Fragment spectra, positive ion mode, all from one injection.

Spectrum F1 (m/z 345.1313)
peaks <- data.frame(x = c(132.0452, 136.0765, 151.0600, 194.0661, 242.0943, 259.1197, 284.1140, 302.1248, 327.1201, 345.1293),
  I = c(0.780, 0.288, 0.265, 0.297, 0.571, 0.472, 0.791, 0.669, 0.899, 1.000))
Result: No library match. Formula: undetermined. Neutral losses: H2O to 327.1201, HNCO to 302.1248. Low-mass fragments fit 136.0765 C8H10NO+. Retention 89 s.

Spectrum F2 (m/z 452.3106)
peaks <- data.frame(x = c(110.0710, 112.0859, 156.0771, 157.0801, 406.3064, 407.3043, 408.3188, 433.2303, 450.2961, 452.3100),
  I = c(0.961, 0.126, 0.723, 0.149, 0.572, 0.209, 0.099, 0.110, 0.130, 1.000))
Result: Likely formula C24H41N3O5 ([M+H]+, ion C24H42N3O5+). Likely class: Carboxylic acids and derivatives. Estimated probability 0.88. Retention 135 s.
Peaks:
452.3100 C24H42N3O5+ (precursor)
406.3064 C23H40N3O3+
156.0771 C6H10N3O2+
112.0859 C5H10N3+
110.0710 C5H8N3+
Candidates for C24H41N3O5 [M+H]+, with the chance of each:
O=C(O)CCCCCCCCCCCCCCCCC(=O)NC(Cc1cnc[nH]1)C(=O)O (in silico) (0.12)
O=C(CCCCCCCC1OC1CCCCCCCCO)NC(Cc1cnc[nH]1)C(=O)O (in silico) (0.04)
something else (0.84)

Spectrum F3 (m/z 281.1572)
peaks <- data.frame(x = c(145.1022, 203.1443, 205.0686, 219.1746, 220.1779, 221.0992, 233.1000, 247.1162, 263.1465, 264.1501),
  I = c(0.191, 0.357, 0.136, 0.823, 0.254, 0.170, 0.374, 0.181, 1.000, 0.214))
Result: Tentative composition C16H25O2S+. Estimated probability 0.81. Retention 139 s.
Peaks:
263.1465 C16H23OS+
247.1162 C15H19OS+
233.1000 C14H17OS+
221.0992 C13H17OS+
219.1746 C15H23O+
203.1443 C14H19O+
145.1022 C11H13+

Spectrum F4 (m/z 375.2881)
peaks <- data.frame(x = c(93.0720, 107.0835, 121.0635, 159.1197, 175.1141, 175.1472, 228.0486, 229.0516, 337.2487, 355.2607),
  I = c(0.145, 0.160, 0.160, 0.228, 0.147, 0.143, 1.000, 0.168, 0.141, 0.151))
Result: Tentative composition C24H39O3+. Much of the strong signal is not assigned to this ion. Retention 173 s.

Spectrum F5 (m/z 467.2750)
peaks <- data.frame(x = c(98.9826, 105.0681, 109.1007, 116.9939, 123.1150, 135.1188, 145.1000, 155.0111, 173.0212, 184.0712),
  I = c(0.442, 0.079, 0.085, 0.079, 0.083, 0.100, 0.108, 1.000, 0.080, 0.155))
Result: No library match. Formula: undetermined. Retention 209 s.

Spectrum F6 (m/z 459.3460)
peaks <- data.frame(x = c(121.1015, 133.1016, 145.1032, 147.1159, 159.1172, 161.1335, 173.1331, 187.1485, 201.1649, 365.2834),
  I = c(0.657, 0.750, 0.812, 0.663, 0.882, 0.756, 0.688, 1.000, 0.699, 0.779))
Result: Likely formula C29H46O4 ([M+H]+, ion C29H47O4+). Estimated probability 0.85. Retention 217 s.
Peaks:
365.2834 C26H37O+
201.1649 C15H21+
187.1485 C14H19+
173.1331 C13H17+
161.1335 C12H17+
159.1172 C12H15+
147.1159 C11H15+
133.1016 C10H13+
121.1015 C9H13+

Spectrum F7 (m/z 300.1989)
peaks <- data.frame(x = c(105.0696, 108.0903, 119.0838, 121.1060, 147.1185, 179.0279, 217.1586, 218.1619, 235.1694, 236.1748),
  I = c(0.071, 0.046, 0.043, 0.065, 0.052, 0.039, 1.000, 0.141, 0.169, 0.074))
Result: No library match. Ranked ion formulas (unconfirmed): C16H30NO2S+ (score 0.22, explains 39%). Retention 242 s.

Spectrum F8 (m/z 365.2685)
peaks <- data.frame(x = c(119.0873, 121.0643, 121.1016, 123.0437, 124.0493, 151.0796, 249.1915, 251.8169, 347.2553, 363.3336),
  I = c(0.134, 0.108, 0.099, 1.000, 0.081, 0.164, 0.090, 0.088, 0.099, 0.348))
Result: Likely formula C22H36O4 ([M+H]+, ion C22H37O4+). Estimated probability 0.79. Retention 243 s.
Peaks:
123.0437 C7H7O2+
121.1016 C9H13+
121.0643 C8H9O+

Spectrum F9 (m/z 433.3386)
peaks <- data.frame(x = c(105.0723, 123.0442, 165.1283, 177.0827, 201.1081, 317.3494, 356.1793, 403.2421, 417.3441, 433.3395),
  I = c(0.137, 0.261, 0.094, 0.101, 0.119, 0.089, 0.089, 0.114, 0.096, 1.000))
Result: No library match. Formula: undetermined. Low-mass fragments fit 165.1283 C11H17O+. Retention 285 s.

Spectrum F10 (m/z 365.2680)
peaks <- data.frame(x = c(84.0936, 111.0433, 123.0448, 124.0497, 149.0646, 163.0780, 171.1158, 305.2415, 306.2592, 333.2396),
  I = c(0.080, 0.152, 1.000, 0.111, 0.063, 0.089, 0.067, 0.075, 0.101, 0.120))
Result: Composition C22H37O4+; not identified further. This scan alone may not settle the call. Estimated probability 0.95. Retention 286 s.
Peaks:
123.0448 C7H7O2+
111.0433 C6H7O2+

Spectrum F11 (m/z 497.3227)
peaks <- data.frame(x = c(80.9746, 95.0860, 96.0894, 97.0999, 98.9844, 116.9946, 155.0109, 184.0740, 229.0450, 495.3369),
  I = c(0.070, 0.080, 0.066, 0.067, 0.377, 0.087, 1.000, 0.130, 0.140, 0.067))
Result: Tentatively the lipid LPG O-18:1 (C24H49O8P, [M+H]+). Estimated probability 0.58. Retention 298 s.
Peaks:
184.0740 C9H12O4+•
155.0109 C3H8O5P+
98.9844 H4O4P+
95.0860 C7H11+
80.9746 H2O3P+

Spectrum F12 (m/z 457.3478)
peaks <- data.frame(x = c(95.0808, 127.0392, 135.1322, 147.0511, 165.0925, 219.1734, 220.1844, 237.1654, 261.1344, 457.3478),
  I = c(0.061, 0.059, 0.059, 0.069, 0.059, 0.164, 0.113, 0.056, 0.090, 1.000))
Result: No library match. Formula: undetermined. Low-mass fragments fit 165.0925 C10H13O2+. Retention 328 s.

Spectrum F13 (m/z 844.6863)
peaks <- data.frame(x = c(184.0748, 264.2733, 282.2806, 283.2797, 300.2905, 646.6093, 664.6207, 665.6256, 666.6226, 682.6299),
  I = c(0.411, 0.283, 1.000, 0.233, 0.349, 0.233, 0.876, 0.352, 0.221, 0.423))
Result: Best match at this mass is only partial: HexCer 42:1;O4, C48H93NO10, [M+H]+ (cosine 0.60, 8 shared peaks). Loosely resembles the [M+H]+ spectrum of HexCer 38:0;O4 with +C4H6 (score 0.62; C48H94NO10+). Formula: undetermined. Neutral losses: C6H12O6 to 664.6207. Retention 350 s.

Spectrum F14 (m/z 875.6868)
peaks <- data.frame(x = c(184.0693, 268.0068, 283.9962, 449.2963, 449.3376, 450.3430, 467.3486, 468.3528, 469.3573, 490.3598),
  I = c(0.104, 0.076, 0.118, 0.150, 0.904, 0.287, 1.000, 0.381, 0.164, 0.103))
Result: Tentative composition C58H92NaO4+. Another ion of the same compound would help confirm this. Estimated probability 0.87. Retention 354 s.
Peaks:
467.3486 C29H48NaO3+
449.3376 C29H46NaO2+

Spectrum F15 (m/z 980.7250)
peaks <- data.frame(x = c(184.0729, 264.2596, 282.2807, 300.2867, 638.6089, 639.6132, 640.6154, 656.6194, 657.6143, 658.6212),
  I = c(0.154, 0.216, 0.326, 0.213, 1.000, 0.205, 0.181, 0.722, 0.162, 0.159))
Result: Tentatively CCCCCCCCCCCCCCCCCCCCC(O)C(=O)NC(COC1OC(COC2OC(CO)C(O)C(O)C2O)C(O)C(O)C1O)C(O)C(O)CCCCCCCCCCCCCC or a related isomer (C52H101NO15, [M+H]+). Estimated probability 0.52. Retention 368 s.
Peaks:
656.6194 C40H82NO5+
638.6089 C40H80NO4+
282.2807 C18H36NO+
184.0729 C9H12O4+•

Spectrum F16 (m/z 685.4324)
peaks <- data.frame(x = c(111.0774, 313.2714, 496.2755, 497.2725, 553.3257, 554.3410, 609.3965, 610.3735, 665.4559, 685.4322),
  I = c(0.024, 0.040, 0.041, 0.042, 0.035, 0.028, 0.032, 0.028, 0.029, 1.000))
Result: Tentative composition C42H63NaO4P+. Another ion of the same compound would help confirm this. Retention 403 s.

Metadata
Sample origin: Mus musculus
MS platform: impact
Genotype: ApoE knockout
Material: feces
Project: ApoE-Knockout Mice Hypoxia Antibiotics
